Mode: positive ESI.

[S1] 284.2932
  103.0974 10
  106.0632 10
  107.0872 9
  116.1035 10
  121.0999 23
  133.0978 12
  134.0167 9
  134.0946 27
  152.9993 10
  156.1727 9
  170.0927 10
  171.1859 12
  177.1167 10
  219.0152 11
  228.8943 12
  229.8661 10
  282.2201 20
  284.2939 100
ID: Tentative composition C18H38NO+. RT = 9.2 min

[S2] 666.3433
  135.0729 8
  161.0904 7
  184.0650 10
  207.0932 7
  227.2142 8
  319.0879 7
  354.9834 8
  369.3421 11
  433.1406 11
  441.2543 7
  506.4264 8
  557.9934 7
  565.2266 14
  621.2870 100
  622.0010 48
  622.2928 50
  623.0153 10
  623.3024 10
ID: Losses from the precursor: C2H7N to 621.2870. By mass alone: 161.0904 C6H13N2O3+. No formula scored well. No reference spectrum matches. RT = 9.6 min

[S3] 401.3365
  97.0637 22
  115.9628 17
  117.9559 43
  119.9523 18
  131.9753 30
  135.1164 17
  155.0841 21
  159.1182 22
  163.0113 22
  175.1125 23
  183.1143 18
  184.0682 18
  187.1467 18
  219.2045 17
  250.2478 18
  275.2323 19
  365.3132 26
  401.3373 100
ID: Losses from the precursor: 2 H2O to 365.3132. Tentative composition C22H45N2O4+. This spectrum alone may not be enough to confirm it. RT = 9.6 min

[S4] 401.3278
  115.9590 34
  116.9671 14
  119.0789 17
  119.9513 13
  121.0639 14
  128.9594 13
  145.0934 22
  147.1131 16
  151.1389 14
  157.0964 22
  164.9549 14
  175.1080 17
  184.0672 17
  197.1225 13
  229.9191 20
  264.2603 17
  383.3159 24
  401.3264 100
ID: Losses from the precursor: H2O to 383.3159. No formula scored well. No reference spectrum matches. RT = 9.6 min

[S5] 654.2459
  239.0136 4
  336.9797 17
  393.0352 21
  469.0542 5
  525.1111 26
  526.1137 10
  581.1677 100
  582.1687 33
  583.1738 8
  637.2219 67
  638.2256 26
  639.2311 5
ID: Losses from the precursor: NH3 to 637.2219. Ranked ion formulas (unconfirmed): C33H40N3O9S+ (94% of fragment height). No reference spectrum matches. RT = 9.7 min

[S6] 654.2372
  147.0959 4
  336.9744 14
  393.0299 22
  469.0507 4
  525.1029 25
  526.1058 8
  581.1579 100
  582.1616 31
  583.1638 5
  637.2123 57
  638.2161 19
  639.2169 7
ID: Losses from the precursor: NH3 to 637.2123. No formula scored well. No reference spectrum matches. RT = 9.7 min

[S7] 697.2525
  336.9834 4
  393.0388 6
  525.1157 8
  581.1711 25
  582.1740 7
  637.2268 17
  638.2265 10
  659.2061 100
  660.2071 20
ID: No formula scored well. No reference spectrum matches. RT = 9.7 min

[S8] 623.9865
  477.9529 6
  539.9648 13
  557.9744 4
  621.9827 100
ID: Reads as inorganic or metal-containing ion. RT = 9.7 min

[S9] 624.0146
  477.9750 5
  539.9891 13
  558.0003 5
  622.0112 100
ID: Reads as inorganic or metal-containing ion. RT = 9.8 min

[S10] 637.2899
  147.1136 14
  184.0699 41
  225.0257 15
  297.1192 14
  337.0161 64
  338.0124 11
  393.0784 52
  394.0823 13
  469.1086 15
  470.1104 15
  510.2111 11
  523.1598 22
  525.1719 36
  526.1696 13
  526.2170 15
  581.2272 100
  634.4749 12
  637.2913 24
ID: Losses from the precursor: C4H8 to 581.2272. No formula scored well. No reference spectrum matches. RT = 9.8 min

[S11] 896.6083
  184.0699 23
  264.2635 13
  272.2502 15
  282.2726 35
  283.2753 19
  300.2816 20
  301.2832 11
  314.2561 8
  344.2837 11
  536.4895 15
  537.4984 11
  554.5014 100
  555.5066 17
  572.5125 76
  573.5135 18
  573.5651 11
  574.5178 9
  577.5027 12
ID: Tentative composition C49H86NO13+. RT = 9.9 min

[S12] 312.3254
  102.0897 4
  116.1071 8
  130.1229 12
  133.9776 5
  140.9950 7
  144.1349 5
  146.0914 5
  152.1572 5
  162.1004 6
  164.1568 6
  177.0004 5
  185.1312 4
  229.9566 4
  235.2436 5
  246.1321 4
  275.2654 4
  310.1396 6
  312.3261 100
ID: Assigned ions: 130.1229 C7H16NO+, 116.1071 C6H14NO+. Tentative composition C20H42NO+. RT = 10.1 min

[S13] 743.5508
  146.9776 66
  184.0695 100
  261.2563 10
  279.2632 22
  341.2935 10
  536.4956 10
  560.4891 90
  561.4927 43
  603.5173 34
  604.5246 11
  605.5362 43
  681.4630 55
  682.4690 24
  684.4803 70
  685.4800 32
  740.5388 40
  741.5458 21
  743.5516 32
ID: Losses from the precursor: C3H9N to 684.4803. No formula scored well. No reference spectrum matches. RT = 10.2 min

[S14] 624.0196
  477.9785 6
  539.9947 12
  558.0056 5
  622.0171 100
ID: Reads as inorganic or metal-containing ion. RT = 10.3 min

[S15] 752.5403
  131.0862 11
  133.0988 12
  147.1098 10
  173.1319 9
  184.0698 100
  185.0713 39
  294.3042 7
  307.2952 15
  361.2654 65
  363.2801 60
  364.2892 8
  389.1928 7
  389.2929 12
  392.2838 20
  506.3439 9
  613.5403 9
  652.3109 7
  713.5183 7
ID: By mass alone: 173.1319 C13H17+, 131.0862 C10H11+. No formula scored well. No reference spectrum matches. RT = 10.3 min

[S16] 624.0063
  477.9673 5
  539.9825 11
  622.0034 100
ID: Reads as inorganic or metal-containing ion. RT = 10.4 min

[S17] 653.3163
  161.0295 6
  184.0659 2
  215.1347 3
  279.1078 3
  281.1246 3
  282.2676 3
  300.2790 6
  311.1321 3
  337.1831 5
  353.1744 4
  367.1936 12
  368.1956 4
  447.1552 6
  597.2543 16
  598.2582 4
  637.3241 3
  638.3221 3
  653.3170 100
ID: Losses from the precursor: C4H8 to 597.2543. No formula scored well. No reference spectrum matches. RT = 10.4 min

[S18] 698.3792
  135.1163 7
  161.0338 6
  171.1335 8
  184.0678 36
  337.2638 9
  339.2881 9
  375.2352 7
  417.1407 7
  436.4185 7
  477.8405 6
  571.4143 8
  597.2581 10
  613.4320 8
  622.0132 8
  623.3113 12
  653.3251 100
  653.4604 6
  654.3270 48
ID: Losses from the precursor: C2H7N to 653.3251. By mass alone: 135.1163 C10H15+. No formula scored well. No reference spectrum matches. RT = 10.5 min

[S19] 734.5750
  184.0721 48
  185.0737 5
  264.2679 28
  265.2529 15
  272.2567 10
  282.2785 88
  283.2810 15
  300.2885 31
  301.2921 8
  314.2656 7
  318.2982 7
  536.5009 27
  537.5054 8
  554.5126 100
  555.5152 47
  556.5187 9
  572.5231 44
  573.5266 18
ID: Losses from the precursor: C6H10O5 to 572.5231, C6H12O6 to 554.5126. No formula scored well. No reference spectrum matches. RT = 10.5 min

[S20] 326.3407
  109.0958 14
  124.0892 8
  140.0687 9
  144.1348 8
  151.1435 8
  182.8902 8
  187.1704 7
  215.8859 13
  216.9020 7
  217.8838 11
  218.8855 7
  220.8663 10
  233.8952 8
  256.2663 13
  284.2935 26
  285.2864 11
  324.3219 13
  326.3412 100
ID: Losses from the precursor: C3H6 to 284.2935. Tentative composition C21H44NO+. RT = 10.6 min

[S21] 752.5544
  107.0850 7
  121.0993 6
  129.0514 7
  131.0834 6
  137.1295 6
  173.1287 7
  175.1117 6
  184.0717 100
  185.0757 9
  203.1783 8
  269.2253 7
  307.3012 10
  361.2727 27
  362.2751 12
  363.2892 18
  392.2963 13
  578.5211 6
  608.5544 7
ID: Fragments: 363.2892 C23H39O3+, 361.2727 C23H37O3+, 307.3012 C21H39O+, 269.2253 C20H29+, 203.1783 C15H23+, 107.0850 C8H11+. Tentative composition C43H79NO7P+. Likely class: Glycerophospholipids. RT = 10.6 min

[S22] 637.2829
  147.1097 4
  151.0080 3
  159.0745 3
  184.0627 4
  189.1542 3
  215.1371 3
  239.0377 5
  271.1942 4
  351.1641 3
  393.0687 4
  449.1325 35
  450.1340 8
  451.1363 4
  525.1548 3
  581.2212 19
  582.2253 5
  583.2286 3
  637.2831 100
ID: Losses from the precursor: C4H8 to 581.2212. No formula scored well. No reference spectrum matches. RT = 10.7 min

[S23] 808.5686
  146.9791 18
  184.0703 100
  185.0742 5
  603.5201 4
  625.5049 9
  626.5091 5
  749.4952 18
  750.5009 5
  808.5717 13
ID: Losses from the precursor: C3H9N to 749.4952. Tentative composition C42H83NO11P+. This spectrum alone may not be enough to confirm it. RT = 10.7 min

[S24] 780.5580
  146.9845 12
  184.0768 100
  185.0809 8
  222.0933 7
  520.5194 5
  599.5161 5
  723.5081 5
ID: Tentative composition C44H79NO8P+. RT = 10.8 min

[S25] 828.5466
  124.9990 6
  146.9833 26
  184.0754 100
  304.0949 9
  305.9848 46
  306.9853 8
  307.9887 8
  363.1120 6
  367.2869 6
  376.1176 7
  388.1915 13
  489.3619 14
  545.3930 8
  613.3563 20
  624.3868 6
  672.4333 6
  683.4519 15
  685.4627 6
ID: Tentatively the lipid PC 40:9 (C48H78NO8P, [M+H]+). RT = 11.1 min

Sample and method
Organism: Homo sapiens
MS platform: maXis
Method: organic extract, maXis
Material: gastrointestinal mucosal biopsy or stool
Project: Human dataset
